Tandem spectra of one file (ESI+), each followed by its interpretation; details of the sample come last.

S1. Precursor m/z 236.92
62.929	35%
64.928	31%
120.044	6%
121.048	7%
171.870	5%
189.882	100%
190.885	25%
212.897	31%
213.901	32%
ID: Reads as inorganic or metal-containing ion. Confidence 0.80. Eluted at 7.5 min.

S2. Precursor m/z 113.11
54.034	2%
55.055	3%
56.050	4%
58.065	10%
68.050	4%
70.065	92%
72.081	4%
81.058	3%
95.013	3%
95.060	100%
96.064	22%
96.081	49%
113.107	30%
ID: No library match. Formula: undetermined. Eluted at 7.4 min.

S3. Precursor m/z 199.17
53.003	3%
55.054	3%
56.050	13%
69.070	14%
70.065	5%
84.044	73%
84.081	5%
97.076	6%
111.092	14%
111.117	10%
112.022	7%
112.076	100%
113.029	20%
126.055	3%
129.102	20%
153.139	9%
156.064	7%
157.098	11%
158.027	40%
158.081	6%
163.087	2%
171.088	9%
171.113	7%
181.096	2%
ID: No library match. Formula: undetermined. Fragments with one fitting formula: 153.139 C9H17N2+, 111.117 C8H15+, 69.070 C5H9+. Eluted at 7.4 min.

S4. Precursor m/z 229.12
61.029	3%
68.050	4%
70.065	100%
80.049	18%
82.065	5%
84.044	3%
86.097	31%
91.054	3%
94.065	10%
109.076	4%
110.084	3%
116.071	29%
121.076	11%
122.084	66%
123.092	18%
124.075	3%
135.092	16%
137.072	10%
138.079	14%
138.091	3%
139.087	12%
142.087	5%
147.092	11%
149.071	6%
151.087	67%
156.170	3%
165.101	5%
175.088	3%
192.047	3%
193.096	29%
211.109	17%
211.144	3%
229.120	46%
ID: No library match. Formula: undetermined. Fragments with one fitting formula: 151.087 C8H11N2O+, 142.087 C7H12NO2+, 135.092 C8H11N2+, 123.092 C7H11N2+, 121.076 C7H9N2+, 94.065 C6H8N+, 86.097 C5H12N+, 80.049 C5H6N+, 70.065 C4H8N+. Commonly read as 86.097 (leucine or isoleucine immonium), 70.065 (proline immonium), though other structures fit. Eluted at 7.4 min.

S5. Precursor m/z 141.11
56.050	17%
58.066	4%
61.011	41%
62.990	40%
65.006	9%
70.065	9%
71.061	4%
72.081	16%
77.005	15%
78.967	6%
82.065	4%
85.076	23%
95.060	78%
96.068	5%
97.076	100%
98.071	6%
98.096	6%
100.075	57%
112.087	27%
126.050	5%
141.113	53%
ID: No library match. Formula: undetermined. Fragments with one fitting formula: 72.081 C4H10N+. Eluted at 7.5 min.

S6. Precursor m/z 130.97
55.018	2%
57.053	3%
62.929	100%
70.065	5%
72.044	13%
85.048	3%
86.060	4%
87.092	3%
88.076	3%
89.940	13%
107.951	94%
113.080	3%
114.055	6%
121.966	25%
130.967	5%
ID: Reads as inorganic or metal-containing ion. Confidence 0.80. Eluted at 7.5 min.

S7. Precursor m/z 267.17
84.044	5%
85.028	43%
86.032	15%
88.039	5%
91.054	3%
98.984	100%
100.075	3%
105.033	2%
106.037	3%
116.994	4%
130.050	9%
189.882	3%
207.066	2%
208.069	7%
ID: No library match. Formula: undetermined. Fragments with one fitting formula: 130.050 C5H8NO3+, 88.039 C3H6NO2+, 85.028 C4H5O2+. Eluted at 7.5 min.

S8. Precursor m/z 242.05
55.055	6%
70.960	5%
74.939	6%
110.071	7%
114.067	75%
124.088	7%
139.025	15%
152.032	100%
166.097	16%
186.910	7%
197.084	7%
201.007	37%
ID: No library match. Formula: undetermined. Fragments with one fitting formula: 55.055 C4H7+. Eluted at 7.5 min.

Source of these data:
Species: Homo sapiens
MS platform: Q Exactive
Sample: method: pHILIC, Q Exactive, positive mode MS/MS; extract: chloroform/methanol/water (1:3:1); material: urine; clinical group: resistant hypertension patients; smoking: NonSmoker
Study: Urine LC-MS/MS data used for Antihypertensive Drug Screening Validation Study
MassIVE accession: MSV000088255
